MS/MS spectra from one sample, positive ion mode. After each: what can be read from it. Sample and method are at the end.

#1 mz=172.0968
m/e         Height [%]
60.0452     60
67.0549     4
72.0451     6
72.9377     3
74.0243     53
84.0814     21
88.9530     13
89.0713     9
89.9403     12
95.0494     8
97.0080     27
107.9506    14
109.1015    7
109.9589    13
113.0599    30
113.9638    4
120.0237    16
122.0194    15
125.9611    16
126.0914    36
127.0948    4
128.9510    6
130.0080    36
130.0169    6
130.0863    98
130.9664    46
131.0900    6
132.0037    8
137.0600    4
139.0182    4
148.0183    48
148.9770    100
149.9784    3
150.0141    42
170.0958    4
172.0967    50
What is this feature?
Ion formula probably C8H14NO3+. Much of the strong signal is not assigned to this ion. Observed at 2.4 min.

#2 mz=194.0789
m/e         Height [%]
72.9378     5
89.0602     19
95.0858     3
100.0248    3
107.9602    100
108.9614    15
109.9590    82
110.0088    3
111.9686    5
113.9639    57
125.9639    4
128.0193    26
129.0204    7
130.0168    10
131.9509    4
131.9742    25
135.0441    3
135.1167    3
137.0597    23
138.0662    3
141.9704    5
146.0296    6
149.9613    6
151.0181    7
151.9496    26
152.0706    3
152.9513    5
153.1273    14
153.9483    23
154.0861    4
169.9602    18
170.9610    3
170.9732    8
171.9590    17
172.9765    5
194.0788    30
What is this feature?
Ion formula probably C8H13NNaO3+. Another ion of the same compound would help confirm this. Much of the strong signal is not assigned to this ion. Observed at 2.4 min.

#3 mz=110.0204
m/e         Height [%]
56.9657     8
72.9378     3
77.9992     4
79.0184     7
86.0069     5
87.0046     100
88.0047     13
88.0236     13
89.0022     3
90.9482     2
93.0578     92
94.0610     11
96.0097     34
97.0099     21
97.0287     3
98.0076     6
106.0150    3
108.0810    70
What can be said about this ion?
No confident formula. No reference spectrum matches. Observed at 2.4 min.

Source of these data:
Organism: Streptomyces nojiriensis
MS platform: Q Exactive HF
Study design: Test upload of LC-MS data from Streptomyces nojiriensis, strain JCM3382, with three runs that appear to be replicates.
Strain: JCM3382
Dataset: Test upload 20210730 test Data set
